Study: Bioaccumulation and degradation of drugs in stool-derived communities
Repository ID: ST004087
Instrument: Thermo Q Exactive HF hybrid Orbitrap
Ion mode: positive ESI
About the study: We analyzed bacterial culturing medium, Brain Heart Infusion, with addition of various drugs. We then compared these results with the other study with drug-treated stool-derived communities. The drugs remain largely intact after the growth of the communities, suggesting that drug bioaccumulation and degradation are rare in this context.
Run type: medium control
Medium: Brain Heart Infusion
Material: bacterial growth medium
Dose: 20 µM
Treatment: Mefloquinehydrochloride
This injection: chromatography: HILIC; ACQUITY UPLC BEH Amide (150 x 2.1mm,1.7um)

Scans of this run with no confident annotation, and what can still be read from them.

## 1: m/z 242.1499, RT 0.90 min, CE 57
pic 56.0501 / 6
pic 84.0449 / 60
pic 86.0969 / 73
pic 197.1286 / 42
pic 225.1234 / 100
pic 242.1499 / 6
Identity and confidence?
Fragments: 225.1234 C11H17N2O3+, 86.0969 C5H12N+, 84.0449 C4H6NO+. Tentatively CC(C)CC1NC(=O)C(CCC(N)=O)NC1=O or a related isomer (C11H19N3O3, [M+H]+). (p = 0.64).
Chance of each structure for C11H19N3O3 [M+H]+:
- 64% CC(C)CC1NC(=O)C(CCC(N)=O)NC1=O
- 3% 3-(5-butan-2-yl-3,6-dioxopiperazin-2-yl)propanamide, CCC(C)C1NC(=O)C(CCC(N)=O)NC1=O (in silico)
- 33% other

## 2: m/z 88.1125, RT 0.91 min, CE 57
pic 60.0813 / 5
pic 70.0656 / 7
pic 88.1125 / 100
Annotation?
Composition C5H14N+; not identified further. A better scan would help confirm this.

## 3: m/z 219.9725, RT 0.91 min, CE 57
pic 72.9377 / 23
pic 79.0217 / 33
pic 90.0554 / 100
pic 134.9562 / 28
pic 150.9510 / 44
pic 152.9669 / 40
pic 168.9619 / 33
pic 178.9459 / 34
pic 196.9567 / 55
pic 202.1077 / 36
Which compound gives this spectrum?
Probably not a sample metabolite as such: iron adduct ion, FeC5H10NO3S+. (p = 0.90)

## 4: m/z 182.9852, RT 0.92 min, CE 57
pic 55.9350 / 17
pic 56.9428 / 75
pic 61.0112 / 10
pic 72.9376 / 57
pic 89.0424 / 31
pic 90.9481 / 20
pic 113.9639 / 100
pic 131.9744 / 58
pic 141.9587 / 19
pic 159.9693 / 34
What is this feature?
Reads as inorganic or metal-containing ion. (p = 0.80)

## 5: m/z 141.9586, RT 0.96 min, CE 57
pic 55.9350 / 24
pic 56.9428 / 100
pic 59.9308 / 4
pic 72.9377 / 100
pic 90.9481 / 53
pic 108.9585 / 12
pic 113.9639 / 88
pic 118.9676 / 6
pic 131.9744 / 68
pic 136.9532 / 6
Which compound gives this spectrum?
Reads as inorganic or metal-containing ion. (p = 0.80)

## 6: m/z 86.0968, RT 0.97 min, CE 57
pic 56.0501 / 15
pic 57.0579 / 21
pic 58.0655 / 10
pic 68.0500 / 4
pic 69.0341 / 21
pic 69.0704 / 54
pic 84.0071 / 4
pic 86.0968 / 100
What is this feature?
Likely formula C5H11N ([M+H]+, ion C5H12N+). (p = 0.79).
Chance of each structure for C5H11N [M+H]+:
- 15% pentan-2-imine, CCCC(C)=N
- 10% Piperidine, C1CCNCC1
- 75% other

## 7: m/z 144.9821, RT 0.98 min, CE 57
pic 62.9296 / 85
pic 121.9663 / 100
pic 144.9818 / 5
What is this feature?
Reads as inorganic or metal-containing ion. (p = 0.80)

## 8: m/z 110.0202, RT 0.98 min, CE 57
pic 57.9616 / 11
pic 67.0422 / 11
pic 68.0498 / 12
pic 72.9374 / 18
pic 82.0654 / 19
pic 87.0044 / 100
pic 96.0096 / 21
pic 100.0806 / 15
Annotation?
Probably not a sample metabolite as such: magnesium adduct ion, MgC2H4N3O+. A better scan would help confirm this. (p = 0.90)

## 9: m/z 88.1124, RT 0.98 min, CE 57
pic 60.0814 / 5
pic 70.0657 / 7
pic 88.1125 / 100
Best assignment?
Composition C5H14N+; not identified further. A better scan would help confirm this.

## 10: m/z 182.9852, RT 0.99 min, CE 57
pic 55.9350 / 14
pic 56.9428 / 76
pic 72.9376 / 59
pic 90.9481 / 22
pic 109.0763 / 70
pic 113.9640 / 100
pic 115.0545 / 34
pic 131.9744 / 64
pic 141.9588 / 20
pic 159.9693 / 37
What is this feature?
Reads as inorganic or metal-containing ion. (p = 0.80)

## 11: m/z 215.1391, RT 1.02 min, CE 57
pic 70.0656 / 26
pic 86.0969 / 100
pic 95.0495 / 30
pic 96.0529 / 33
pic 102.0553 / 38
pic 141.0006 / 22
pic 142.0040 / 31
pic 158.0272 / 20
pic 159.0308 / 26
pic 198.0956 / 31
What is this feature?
Likely formula C10H18N2O3 ([M+H]+, ion C10H19N2O3+). (p = 0.76) The spectrum may be mixed.

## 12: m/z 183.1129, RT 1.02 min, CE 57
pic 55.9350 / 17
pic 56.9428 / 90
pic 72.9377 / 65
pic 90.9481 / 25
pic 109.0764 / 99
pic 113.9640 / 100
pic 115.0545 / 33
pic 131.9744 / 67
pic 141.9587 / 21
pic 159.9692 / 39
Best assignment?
Reads as inorganic or metal-containing ion. (p = 0.80) The spectrum may be mixed.

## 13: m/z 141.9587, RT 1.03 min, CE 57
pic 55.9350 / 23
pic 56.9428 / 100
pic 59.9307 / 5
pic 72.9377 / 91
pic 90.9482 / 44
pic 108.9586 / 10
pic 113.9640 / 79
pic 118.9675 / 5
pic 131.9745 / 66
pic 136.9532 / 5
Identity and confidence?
Reads as inorganic or metal-containing ion. (p = 0.80)

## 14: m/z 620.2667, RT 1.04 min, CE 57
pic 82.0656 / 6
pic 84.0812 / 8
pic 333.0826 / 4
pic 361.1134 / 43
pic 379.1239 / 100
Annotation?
Candidate ion formulas, none certain: C26H42N3O14+ (94% of fragment height). Fragments with one fitting formula: 84.0812 C5H10N+, 82.0656 C5H8N+.

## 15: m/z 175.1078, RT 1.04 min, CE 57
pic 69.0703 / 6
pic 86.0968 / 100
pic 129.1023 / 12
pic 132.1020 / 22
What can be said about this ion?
Tentatively 2-(carbamoylamino)-3-methylpentanoic acid, CCC(C)C(NC(N)=O)C(=O)O or a related isomer (C7H14N2O3, [M+H]+). Likely class: Carboxylic acids and derivatives. (p = 0.51).
Chance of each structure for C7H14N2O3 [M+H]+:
- 40% 2-(carbamoylamino)-3-methylpentanoic acid, CCC(C)C(NC(N)=O)C(=O)O
- 4% CC(C)CC(NC(N)=O)C(=O)O
- 56% other

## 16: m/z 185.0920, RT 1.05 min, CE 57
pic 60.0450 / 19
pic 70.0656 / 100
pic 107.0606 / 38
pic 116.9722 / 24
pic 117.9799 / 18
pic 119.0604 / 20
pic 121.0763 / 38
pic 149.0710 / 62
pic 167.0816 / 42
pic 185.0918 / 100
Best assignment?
Fragment formulas: 167.0816 C8H11N2O2+, 149.0710 C8H9N2O+, 121.0763 C7H9N2+, 119.0604 C7H7N2+, 107.0606 C6H7N2+, 70.0656 C4H8N+. Tentatively O=C1NC(CO)C(=O)N2CCCC12 or a related isomer (C8H12N2O3, [M+H]+). (p = 0.58).
Chance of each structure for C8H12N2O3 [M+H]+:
- 58% O=C1NC(CO)C(=O)N2CCCC12
- 4% O=C1C(CO)NC(=O)N2CCCC12
- 38% other

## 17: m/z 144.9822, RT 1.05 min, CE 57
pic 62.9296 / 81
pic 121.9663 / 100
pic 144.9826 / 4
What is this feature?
Reads as inorganic or metal-containing ion. (p = 0.80)

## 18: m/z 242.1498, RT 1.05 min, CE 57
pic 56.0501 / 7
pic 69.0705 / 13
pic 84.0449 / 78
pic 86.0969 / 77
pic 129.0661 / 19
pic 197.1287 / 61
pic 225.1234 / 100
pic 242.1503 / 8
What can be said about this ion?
Tentatively CC(C)CC1NC(=O)C(CCC(N)=O)NC1=O or a related isomer (C11H19N3O3, [M+H]+). Likely class: Carboxylic acids and derivatives. (p = 0.64).
Chance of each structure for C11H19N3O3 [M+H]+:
- 64% CC(C)CC1NC(=O)C(CCC(N)=O)NC1=O
- 3% 3-(5-butan-2-yl-3,6-dioxopiperazin-2-yl)propanamide, CCC(C)C1NC(=O)C(CCC(N)=O)NC1=O (in silico)
- 33% other

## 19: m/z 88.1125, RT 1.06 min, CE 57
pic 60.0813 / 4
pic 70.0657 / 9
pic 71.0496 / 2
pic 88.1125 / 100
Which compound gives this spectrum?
Composition C5H14N+; not identified further. A better scan would help confirm this.

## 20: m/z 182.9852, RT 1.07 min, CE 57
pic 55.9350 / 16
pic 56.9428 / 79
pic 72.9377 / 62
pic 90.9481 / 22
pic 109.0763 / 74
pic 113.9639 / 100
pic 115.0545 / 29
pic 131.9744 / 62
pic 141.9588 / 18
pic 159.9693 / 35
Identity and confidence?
Reads as inorganic or metal-containing ion. (p = 0.80)

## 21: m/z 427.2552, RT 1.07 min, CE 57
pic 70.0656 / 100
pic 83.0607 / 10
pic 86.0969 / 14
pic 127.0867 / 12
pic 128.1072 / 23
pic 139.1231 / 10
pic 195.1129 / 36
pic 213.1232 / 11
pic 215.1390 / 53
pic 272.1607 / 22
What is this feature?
Likely formula C20H34N4O6 ([M+H]+, ion C20H35N4O6+). Likely class: Polypeptides. (p = 0.89).
Chance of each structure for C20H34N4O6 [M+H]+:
- 12% CC(=O)NC(CC(C)C)C(=O)NCC(=O)N1CCCC1C(=O)NC(C(=O)O)C(C)C (in silico)
- 88% other

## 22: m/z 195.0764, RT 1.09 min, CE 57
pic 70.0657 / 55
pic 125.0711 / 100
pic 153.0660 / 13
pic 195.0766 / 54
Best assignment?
Tentatively O=C(O)CC1NC(=O)C2CCCN2C1=O or a related isomer (C9H12N2O4, [M+H-H2O]+). (p = 0.61) The spectrum may be mixed.
Chance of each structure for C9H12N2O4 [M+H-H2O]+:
- 61% O=C(O)CC1NC(=O)C2CCCN2C1=O
- 39% other

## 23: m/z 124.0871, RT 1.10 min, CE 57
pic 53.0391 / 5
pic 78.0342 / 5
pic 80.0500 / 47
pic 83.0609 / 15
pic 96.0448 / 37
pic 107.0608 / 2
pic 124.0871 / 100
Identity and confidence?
Composition C6H10N3+; not identified further. A better scan would help confirm this. (p = 0.98) The spectrum may be mixed.

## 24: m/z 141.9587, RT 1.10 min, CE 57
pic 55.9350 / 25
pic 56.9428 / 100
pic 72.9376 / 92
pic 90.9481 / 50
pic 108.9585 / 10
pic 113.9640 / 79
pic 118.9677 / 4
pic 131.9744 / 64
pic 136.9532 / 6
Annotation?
Reads as inorganic or metal-containing ion. (p = 0.80)

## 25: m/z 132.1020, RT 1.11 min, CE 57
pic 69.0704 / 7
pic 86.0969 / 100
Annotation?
Tentatively Leucine, CC(C)CC(N)C(=O)O or a related isomer (C6H13NO2, [M+H]+). Likely class: Carboxylic acids and derivatives. (p = 0.55).
Chance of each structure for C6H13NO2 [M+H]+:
- 27% Leucine, CC(C)CC(N)C(=O)O
- 9% Isoleucine, CCC(C)C(N)C(=O)O
- 64% other

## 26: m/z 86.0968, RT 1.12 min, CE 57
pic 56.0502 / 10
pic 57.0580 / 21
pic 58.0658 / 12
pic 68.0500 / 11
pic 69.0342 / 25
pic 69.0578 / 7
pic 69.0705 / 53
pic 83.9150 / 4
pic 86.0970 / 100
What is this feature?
Likely formula C5H11N ([M+H]+, ion C5H12N+). (p = 0.79).
Chance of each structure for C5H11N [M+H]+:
- 15% pentan-2-imine, CCCC(C)=N
- 10% Piperidine, C1CCNCC1
- 75% other

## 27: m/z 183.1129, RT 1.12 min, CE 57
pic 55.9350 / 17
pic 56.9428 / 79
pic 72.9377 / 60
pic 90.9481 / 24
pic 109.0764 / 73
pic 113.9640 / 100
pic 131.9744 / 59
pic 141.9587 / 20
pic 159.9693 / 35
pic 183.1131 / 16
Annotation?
Composition C9H15N2O2+; not identified further. Possibly formed in the source. Much of the strong signal is not assigned to this ion. The spectrum may be mixed.

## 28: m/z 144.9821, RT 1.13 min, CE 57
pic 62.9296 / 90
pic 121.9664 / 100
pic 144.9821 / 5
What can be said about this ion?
Reads as inorganic or metal-containing ion. (p = 0.80)

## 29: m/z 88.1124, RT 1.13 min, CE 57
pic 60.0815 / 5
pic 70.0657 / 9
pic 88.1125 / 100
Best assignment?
Composition C5H14N+; not identified further. A better scan would help confirm this.

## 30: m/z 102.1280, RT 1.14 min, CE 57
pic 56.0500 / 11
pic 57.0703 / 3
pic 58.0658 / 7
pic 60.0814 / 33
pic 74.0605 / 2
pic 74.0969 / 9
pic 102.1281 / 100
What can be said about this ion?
Composition C6H16N+; not identified further. Likely class: Organonitrogen compounds. A better scan would help confirm this. (p = 0.96)

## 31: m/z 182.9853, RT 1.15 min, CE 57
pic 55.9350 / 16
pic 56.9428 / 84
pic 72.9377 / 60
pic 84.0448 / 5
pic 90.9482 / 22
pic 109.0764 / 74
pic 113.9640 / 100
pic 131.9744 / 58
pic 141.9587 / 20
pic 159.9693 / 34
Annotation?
Reads as inorganic or metal-containing ion. (p = 0.80)

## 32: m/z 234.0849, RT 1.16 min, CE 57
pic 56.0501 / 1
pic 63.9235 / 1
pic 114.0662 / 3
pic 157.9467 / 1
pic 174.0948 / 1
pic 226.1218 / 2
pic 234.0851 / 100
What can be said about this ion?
Ion formula probably C9H13N3NaO3+. This ion alone may not settle the call.

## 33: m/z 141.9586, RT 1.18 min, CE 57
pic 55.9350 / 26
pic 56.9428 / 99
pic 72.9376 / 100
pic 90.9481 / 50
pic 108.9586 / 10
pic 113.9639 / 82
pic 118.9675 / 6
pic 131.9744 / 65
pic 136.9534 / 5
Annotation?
Reads as inorganic or metal-containing ion. (p = 0.80)

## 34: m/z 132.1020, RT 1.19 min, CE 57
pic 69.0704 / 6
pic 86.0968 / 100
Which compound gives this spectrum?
Likely formula C6H13NO2 ([M+H]+, ion C6H14NO2+). Likely class: Carboxylic acids and derivatives. (p = 0.86).
Chance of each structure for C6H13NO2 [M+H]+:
- 30% Norleucine, CCCCC(N)C(=O)O
- 12% Leucine, CC(C)CC(N)C(=O)O
- 4% Isoleucine, CCC(C)C(N)C(=O)O
- 54% other
